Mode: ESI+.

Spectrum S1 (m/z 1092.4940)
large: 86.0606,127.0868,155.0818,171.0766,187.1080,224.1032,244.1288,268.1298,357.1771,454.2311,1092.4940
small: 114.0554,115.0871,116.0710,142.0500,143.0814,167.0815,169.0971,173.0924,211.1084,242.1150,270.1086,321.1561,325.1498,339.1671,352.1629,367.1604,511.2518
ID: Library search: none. No formula scored well. Low-mass fragments fit 173.0924 C7H13N2O3+, 171.0766 C7H11N2O3+, 155.0818 C7H11N2O2+, 143.0814 C6H11N2O2+, 142.0500 C6H8NO3+, 127.0868 C6H11N2O+, 116.0710 C5H10NO2+, 115.0871 C5H11N2O+, 114.0554 C5H8NO2+, 86.0606 C4H8NO+. It comes off at 145 s.

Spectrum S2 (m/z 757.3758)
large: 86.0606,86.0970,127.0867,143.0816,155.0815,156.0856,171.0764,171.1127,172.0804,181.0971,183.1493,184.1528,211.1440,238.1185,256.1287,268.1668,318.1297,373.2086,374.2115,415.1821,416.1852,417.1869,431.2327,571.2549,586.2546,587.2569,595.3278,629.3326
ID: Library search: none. No formula scored well. Low-mass fragments fit 171.0764 C7H11N2O3+, 143.0816 C6H11N2O2+, 127.0867 C6H11N2O+, 86.0970 C5H12N+, 86.0606 C4H8NO+. Often a marker: 86.0970 (leucine or isoleucine immonium); isomers are possible. It comes off at 151 s.

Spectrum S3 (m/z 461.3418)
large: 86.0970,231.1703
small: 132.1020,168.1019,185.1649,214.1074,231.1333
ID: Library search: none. Ranked ion formulas (unconfirmed): C24H49N2O4S+, score 0.17. Low-mass fragments fit 132.1020 C6H14NO2+, 86.0970 C5H12N+. Often a marker: 86.0970 (leucine or isoleucine immonium); isomers are possible. It comes off at 170 s.

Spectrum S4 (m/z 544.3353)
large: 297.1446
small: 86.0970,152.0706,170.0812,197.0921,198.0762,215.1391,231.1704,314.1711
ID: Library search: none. Ranked ion formulas (unconfirmed): C28H47N3NaO6+, score 0.10. Low-mass fragments fit 86.0970 C5H12N+. It comes off at 175 s.

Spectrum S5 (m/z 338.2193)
large: 112.0873 [C5H10N3+],338.2186 [C16H28N5O3+ (precursor)]
small: 84.0814 [C5H10N+],86.0970 [C5H12N+],114.1029 [C5H12N3+],128.0820 [C5H10N3O+],136.1122 [C9H14N+],161.0703 [C9H9N2O+ (loss of C7H19N3O2)],161.1074 [C10H13N2+ (loss of C6H15N3O3)],162.0914 [C10H12NO+ (loss of C6H16N4O2)],167.1545 [C10H19N2+ (loss of C6H9N3O3)],178.1341 [C10H16N3+ (loss of C6H12N2O3)],179.1178 [C10H15N2O+ (loss of C6H13N3O2)],181.1337 [C10H17N2O+ (loss of C6H11N3O2)],193.1451 [C10H17N4+ (loss of C6H11NO3)],195.1617,204.1132 [C11H14N3O+ (loss of C5H14N2O2)],207.1321,221.1401,227.1391 [C11H19N2O3+ (loss of C5H9N3)],233.1648 [C14H21N2O+ (loss of C2H7N3O2)],235.1805 [C14H23N2O+ (loss of C2H5N3O2)],249.1592 [C14H21N2O2+ (loss of C2H7N3O)],277.2020 [C15H25N4O+ (loss of CH3NO2)],279.1703 [C15H23N2O3+ (loss of CH5N3)],294.2288 [C15H28N5O+ (loss of CO2)],320.1964,321.1932 [C16H25N4O3+ (loss of NH3)]
ID: C16H28N5O3+; most likely C16H27N5O3 as [M+H]+. No structure assigned. Estimated probability 0.81. It comes off at 181 s.
Ranked candidates for C16H27N5O3 [M+H]+: CC(C)C(NC(=O)C1CCCC(C2=CCN(C(=N)N)C2)N1)C(=O)O (in silico): 0.10; none of these: 0.90

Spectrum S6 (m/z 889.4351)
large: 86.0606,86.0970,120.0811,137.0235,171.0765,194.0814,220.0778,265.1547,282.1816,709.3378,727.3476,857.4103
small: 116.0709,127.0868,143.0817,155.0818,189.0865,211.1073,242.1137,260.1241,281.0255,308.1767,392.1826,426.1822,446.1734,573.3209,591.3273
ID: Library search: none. No formula scored well. Precursor loses CH4O to 857.4103. Low-mass fragments fit 171.0765 C7H11N2O3+, 155.0818 C7H11N2O2+, 143.0817 C6H11N2O2+, 127.0868 C6H11N2O+, 120.0811 C8H10N+, 116.0709 C5H10NO2+, 86.0970 C5H12N+, 86.0606 C4H8NO+. Often a marker: 120.0811 (phenylalanine immonium), 86.0970 (leucine or isoleucine immonium); isomers are possible. It comes off at 190 s.

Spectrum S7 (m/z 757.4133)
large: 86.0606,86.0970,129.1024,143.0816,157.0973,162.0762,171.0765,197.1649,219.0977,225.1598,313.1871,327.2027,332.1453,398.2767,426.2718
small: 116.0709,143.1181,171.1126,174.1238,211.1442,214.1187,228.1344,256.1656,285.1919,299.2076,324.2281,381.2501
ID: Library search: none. No formula scored well. Low-mass fragments fit 174.1238 C7H16N3O2+, 171.0765 C7H11N2O3+, 157.0973 C7H13N2O2+, 143.1181 C7H15N2O+, 143.0816 C6H11N2O2+, 129.1024 C6H13N2O+, 116.0709 C5H10NO2+, 86.0970 C5H12N+, 86.0606 C4H8NO+. Often a marker: 86.0970 (leucine or isoleucine immonium); isomers are possible. It comes off at 201 s.

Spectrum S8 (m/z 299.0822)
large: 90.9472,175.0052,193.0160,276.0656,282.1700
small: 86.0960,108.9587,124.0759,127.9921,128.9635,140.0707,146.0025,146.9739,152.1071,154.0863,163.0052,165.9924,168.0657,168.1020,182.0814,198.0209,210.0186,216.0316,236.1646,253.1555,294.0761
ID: Likely iron adduct ion: FeC12H21NO4+. Estimated probability 0.79. It comes off at 202 s.

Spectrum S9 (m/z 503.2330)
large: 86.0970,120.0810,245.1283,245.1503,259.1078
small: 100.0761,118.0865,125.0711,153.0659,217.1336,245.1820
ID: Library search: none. Ranked ion formulas (unconfirmed): C25H35N4O5S+, score 0.10. Low-mass fragments fit 125.0711 C6H9N2O+, 120.0810 C8H10N+, 118.0865 C5H12NO2+, 86.0970 C5H12N+. Often a marker: 120.0810 (phenylalanine immonium), 86.0970 (leucine or isoleucine immonium); isomers are possible. It comes off at 209 s.

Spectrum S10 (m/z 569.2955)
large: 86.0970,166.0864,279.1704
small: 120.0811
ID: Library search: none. No formula scored well. Low-mass fragments fit 120.0811 C8H10N+, 86.0970 C5H12N+. Often a marker: 86.0970 (leucine or isoleucine immonium); isomers are possible. It comes off at 210 s.

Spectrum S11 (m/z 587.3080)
large: 86.0961 [C5H12N+],120.0811 [C8H10N+],127.0868 [C6H11N2O+],155.0816 [C7H11N2O2+],231.1129 [C13H15N2O2+],263.1390 [C14H19N2O3+],277.1184 [C14H17N2O4+],279.1703 [C15H23N2O3+]
small: 86.0597 [C4H8NO+],132.1022 [C6H14NO2+],166.0862 [C9H12NO2+],171.0765 [C7H11N2O3+],183.1495 [C10H19N2O+],249.1236 [C13H17N2O3+],250.1553 [C13H20N3O2+],302.1718 [C13H24N3O5+],309.1440 [C15H21N2O5+],320.1604 [C16H22N3O4+]
ID: Ion formula probably C30H43N4O8+. Estimated probability 0.53. It comes off at 212 s.

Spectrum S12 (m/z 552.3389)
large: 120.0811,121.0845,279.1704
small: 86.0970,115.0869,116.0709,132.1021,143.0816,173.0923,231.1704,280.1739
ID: Ion formula probably C26H50NO11+. The call may need more than this one scan. Estimated probability 0.63. It comes off at 215 s.

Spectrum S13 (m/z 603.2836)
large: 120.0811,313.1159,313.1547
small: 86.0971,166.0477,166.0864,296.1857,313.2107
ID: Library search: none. No formula scored well. Low-mass fragments fit 120.0811 C8H10N+, 86.0971 C5H12N+. Often a marker: 120.0811 (phenylalanine immonium); isomers are possible. It comes off at 226 s.

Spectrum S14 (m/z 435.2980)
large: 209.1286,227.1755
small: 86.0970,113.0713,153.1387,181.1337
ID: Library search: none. No formula scored well. Low-mass fragments fit 153.1387 C9H17N2+, 86.0970 C5H12N+. It comes off at 230 s.

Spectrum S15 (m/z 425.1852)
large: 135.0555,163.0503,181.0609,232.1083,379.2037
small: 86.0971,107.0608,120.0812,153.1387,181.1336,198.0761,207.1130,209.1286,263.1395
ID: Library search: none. Ranked ion formulas (unconfirmed): C19H29N4O5S+, score 0.16. Low-mass fragments fit 107.0608 C6H7N2+, 86.0971 C5H12N+. It comes off at 234 s.

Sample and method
Sample origin: Alteromonas
Mass spectrometer: Q Exactive
Preparation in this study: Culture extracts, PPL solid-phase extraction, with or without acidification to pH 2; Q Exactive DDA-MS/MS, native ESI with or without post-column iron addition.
Sample: medium: iron-free medium; genotype: wild type; extract: PPL SPE, acidified to pH 2; method: native ESI with post-column iron addition
Dataset: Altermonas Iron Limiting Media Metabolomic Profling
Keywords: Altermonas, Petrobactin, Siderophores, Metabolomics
